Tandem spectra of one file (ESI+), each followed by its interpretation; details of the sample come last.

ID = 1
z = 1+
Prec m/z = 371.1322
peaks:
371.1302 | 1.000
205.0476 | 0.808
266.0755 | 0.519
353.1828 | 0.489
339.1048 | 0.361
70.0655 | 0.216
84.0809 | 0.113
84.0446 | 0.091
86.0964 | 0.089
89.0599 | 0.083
Low-mass fragments fit 89.0599 C4H9O2+, 86.0964 C5H12N+, 84.0809 C5H10N+, 84.0446 C4H6NO+, 70.0655 C4H8N+. Retention time: 32 s.

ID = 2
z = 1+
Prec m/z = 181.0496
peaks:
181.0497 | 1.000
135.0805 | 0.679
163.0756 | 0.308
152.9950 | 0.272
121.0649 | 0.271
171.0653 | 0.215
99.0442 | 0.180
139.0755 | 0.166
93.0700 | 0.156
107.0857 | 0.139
The ion is C9H9O4+. Retention time: 32 s.

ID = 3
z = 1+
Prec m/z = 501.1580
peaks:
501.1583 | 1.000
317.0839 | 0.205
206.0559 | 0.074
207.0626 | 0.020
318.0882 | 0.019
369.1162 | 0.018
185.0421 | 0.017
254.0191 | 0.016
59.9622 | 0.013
Fragments: 317.0839 C11H18NaO9+, 207.0626 C9H12NaO4+. [M+Na]+ of C20H30O13; a weak lead is COc1cc(OC)c(OC2OC(COC3OCC(O)(CO)C3O)C(O)C(O)C2O)c(OC)c1 or something close to it. Likely class: Organooxygen compounds. (p = 0.50). Retention time: 32 s.

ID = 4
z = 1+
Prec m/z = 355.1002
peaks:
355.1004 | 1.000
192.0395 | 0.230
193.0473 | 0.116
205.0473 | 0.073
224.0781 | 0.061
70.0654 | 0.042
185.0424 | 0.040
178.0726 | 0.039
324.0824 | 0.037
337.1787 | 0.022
Precursor loses C6H10O5 to 193.0473. Low-mass fragments fit 70.0654 C4H8N+. Retention time: 32 s.

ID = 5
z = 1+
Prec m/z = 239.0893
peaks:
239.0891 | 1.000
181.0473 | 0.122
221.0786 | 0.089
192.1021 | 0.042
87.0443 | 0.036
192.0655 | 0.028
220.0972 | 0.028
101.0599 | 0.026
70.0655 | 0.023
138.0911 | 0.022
Precursor loses H2O to 221.0786. Low-mass fragments fit 101.0599 C5H9O2+, 87.0443 C4H7O2+, 70.0655 C4H8N+. Retention time: 33 s.

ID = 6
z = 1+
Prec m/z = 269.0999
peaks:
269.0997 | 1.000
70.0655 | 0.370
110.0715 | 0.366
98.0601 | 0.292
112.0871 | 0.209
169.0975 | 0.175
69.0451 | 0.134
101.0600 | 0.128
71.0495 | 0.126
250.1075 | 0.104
Low-mass fragments fit 112.0871 C5H10N3+, 110.0715 C5H8N3+, 98.0601 C5H8NO+, 70.0655 C4H8N+, 69.0451 C3H5N2+. Formula candidates: C9H13N6O4+ (77% of fragment height). Retention time: 33 s.

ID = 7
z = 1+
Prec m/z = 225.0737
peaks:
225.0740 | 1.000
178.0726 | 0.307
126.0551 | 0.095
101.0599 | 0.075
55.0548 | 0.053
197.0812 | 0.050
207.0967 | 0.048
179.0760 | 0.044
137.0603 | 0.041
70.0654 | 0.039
Low-mass fragments fit 101.0599 C5H9O2+, 70.0654 C4H8N+, 55.0548 C4H7+. Retention time: 34 s.

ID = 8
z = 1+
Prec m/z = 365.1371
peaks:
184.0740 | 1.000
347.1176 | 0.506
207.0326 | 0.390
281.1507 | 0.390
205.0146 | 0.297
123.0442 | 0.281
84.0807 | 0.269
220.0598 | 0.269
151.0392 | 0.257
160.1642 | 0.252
Low-mass fragments fit 123.0442 C7H7O2+, 84.0807 C5H10N+. Retention time: 35 s.

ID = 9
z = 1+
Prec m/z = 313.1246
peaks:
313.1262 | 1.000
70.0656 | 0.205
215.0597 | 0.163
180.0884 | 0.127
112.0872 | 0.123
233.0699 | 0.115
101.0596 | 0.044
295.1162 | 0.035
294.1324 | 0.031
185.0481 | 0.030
Low-mass fragments fit 112.0872 C5H10N3+, 70.0656 C4H8N+. Retention time: 35 s.

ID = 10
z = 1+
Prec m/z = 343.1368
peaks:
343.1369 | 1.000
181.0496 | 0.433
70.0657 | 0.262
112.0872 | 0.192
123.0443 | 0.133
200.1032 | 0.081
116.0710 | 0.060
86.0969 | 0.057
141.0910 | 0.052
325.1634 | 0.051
Low-mass fragments fit 123.0443 C7H7O2+, 116.0710 C5H10NO2+, 86.0969 C5H12N+, 70.0657 C4H8N+. Retention time: 36 s.

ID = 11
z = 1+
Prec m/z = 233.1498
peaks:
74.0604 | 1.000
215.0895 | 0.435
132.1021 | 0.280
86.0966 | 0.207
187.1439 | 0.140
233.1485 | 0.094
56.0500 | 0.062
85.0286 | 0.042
Precursor loses CH2O2 to 187.1439. Peaks explained: 132.1021 C6H14NO2+, 74.0604 C3H8NO+. Likely formula C10H20N2O4 ([M+H]+, ion C10H21N2O4+). Likely class: Carboxylic acids and derivatives. (p = 0.96). Retention time: 36 s.
Structure candidates for C10H20N2O4 [M+H]+, most likely first: Threonylleucine, CC(C)CC(NC(=O)C(N)C(C)O)C(=O)O: 30%; Thr-Ile, CCC(C)C(NC(=O)C(N)C(C)O)C(=O)O: 10%; something else: 60%

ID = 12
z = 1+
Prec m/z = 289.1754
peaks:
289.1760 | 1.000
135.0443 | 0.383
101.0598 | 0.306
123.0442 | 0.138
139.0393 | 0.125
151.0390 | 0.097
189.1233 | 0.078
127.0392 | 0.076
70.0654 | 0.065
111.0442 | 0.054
Assigned ions: 135.0443 C8H7O2+, 123.0442 C7H7O2+, 101.0598 C5H9O2+. Tentative composition C13H25N2O5+. (p = 0.51). Retention time: 36 s.

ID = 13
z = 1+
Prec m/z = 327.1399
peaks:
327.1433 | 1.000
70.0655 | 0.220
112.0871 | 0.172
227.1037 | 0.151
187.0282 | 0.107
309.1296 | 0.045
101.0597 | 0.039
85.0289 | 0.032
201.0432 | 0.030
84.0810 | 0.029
Precursor loses H2O to 309.1296. Low-mass fragments fit 112.0871 C5H10N3+, 85.0289 C4H5O2+, 84.0810 C5H10N+, 70.0655 C4H8N+. Retention time: 37 s.

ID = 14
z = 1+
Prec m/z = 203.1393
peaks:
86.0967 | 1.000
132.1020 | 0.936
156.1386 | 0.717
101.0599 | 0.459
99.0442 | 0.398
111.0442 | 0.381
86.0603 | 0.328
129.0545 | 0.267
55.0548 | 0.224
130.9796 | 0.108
Fragments: 132.1020 C6H14NO2+, 111.0442 C6H7O2+, 101.0599 C5H9O2+, 99.0442 C5H7O2+, 86.0967 C5H12N+, 86.0603 C4H8NO+. Tentative composition C9H19N2O3+. Likely class: Carboxylic acids and derivatives. (p = 0.82). Retention time: 37 s.
Structure candidates for C9H18N2O3 [M+H]+, most likely first: H-Beta-Ala-Leu-OH, CC(C)CC(NC(=O)CCN)C(=O)O: 8%; Ala-Leu, CC(C)CC(NC(=O)C(C)N)C(=O)O: 6%; Ala-Ile, CCC(C)C(NC(=O)C(C)N)C(=O)O: 5%; something else: 81%

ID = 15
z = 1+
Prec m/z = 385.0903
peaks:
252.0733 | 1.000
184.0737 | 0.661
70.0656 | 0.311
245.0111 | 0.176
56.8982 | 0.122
Low-mass fragments fit 70.0656 C4H8N+. Formula candidates: C12H21N2O10S+ (89% of fragment height). Retention time: 38 s.

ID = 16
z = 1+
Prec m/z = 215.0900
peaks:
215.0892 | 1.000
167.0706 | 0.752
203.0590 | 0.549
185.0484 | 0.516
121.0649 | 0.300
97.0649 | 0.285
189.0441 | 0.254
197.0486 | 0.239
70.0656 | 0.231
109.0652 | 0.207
Low-mass fragments fit 121.0649 C8H9O+, 109.0652 C7H9O+, 97.0649 C6H9O+, 70.0656 C4H8N+. Retention time: 38 s.

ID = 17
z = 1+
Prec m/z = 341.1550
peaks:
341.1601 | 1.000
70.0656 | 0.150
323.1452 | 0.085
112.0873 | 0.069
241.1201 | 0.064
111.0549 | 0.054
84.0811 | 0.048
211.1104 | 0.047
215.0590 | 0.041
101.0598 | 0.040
Precursor loses H2O to 323.1452. Low-mass fragments fit 111.0549 C5H7N2O+, 101.0598 C5H9O2+, 84.0811 C5H10N+, 70.0656 C4H8N+. Formula candidates: C13H21N6O5+ (68% of fragment height). Retention time: 38 s.

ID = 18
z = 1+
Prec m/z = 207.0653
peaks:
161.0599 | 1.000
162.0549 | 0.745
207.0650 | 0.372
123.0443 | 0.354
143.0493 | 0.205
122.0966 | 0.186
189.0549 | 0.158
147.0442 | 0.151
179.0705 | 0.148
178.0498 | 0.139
Precursor loses H2O to 189.0549, CH2O2 to 161.0599, C2H4O2 to 147.0442, CH2O2 + H2O to 143.0493. Fragment formulas: 189.0549 C11H9O3+, 179.0705 C10H11O3+, 161.0599 C10H9O2+, 147.0442 C9H7O2+, 143.0493 C10H7O+, 123.0443 C7H7O2+. Likely formula C11H10O4 ([M+H]+, ion C11H11O4+). (p = 0.76). Retention time: 38 s.

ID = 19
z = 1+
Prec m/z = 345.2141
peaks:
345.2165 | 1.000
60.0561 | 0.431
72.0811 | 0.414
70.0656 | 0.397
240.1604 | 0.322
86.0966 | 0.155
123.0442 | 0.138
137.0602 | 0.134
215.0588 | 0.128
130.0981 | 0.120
Formula candidates: C15H29N4O5+ (77% of fragment height). Top candidate: [M+H]+ of C15H28N4O5. Assuming C15H29N4O5+: assigned ions: 240.1604 C13H22NO3+, 72.0811 C4H10N+, 70.0656 C4H8N+. Retention time: 39 s.

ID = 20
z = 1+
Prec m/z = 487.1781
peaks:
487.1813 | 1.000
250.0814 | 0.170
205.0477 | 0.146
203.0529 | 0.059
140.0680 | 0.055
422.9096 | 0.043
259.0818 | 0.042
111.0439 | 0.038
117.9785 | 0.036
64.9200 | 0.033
Assigned ions: 205.0477 C9H10NaO4+, 203.0529 C6H12NaO6+. Tentative composition C20H32NaO12+. (p = 0.68). Retention time: 39 s.

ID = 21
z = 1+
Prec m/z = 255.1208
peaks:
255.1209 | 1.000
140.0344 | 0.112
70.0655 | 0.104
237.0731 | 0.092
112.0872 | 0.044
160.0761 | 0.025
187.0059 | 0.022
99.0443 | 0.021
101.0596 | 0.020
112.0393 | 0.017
Low-mass fragments fit 99.0443 C5H7O2+, 70.0655 C4H8N+. Retention time: 39 s.

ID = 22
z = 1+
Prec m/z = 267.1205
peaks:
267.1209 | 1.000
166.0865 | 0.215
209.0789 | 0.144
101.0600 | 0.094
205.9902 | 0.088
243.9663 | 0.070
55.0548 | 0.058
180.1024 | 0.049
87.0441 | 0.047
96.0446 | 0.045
Tentative composition C12H20NaO5+. This spectrum alone may not be enough to confirm it. Retention time: 40 s.

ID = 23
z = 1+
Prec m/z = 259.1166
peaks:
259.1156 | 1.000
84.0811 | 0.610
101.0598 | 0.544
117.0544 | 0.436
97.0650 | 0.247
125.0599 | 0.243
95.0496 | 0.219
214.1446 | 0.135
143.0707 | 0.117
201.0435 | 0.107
Precursor loses C6H10O5 to 97.0650. Low-mass fragments fit 125.0599 C7H9O2+, 117.0544 C5H9O3+, 101.0598 C5H9O2+, 97.0650 C6H9O+, 84.0811 C5H10N+. Retention time: 40 s.

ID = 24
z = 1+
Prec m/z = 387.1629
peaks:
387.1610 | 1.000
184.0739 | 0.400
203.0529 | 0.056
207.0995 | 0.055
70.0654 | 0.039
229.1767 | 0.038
Precursor loses C6H12O6 to 207.0995. Low-mass fragments fit 70.0654 C4H8N+. Retention time: 40 s.

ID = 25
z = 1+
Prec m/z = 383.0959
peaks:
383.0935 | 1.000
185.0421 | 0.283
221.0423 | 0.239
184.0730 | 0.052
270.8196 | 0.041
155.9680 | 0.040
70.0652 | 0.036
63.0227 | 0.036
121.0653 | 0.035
Precursor loses C6H10O5 to 221.0423. Low-mass fragments fit 121.0653 C8H9O+, 70.0652 C4H8N+, 63.0227 C5H3+. Formula candidates: C16H16N4NaO6+ (82% of fragment height). Retention time: 41 s.

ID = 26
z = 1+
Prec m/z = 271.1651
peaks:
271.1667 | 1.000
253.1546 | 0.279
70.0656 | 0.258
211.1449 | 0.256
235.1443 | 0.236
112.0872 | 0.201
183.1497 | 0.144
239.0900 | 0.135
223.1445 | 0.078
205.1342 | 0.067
Precursor loses H2O to 253.1546, 2 H2O to 235.1443, C2H4O2 to 211.1449. Main product ions: 253.1546 C13H21N2O3+, 70.0656 C4H8N+. Tentative composition C13H23N2O4+. (p = 0.58). Retention time: 42 s.

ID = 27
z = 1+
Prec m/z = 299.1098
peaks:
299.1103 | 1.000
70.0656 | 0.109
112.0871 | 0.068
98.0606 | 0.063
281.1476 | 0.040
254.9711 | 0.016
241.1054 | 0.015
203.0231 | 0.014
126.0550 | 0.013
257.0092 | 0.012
Formula candidates: C10H15N6O5+ (54% of fragment height). Top candidate: [M+H]+ of C10H14N6O5. Assuming C10H15N6O5+: peaks explained: 112.0871 C5H10N3+, 98.0606 C5H8NO+, 70.0656 C4H8N+. Retention time: 42 s.

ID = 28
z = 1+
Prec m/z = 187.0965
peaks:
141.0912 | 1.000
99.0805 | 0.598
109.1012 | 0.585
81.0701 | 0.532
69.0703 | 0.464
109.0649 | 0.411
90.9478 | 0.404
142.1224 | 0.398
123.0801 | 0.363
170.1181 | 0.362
Precursor loses CH2O2 to 141.0912, CH2O2 + H2O to 123.0801. Low-mass fragments fit 141.0912 C8H13O2+, 109.1012 C8H13+, 99.0805 C6H11O+, 81.0701 C6H9+, 69.0703 C5H9+. Retention time: 42 s.

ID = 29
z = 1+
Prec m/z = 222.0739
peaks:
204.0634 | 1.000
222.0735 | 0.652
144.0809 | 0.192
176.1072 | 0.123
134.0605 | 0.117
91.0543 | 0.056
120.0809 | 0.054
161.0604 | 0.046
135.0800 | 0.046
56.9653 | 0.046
Precursor loses H2O to 204.0634. Tentative composition C9H13NNaO4+. Another ion of the same compound would help confirm this. (p = 0.82). Retention time: 43 s.

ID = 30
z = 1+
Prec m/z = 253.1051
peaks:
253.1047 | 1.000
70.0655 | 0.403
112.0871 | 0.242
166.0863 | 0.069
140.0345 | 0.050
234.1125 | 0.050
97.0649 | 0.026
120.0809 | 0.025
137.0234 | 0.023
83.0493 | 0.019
Precursor loses C2H8NO4P to 112.0871. Low-mass fragments fit 120.0809 C8H10N+, 112.0871 C5H10N3+, 97.0649 C6H9O+, 70.0655 C4H8N+. Retention time: 44 s.

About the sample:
Organism or sample type: Homo sapiens
Instrument: Q Exactive
This injection: method: C18 RP-UHPLC Q Exactive positive; extract: 50% ethanol; material: feces; swab type: S3
Data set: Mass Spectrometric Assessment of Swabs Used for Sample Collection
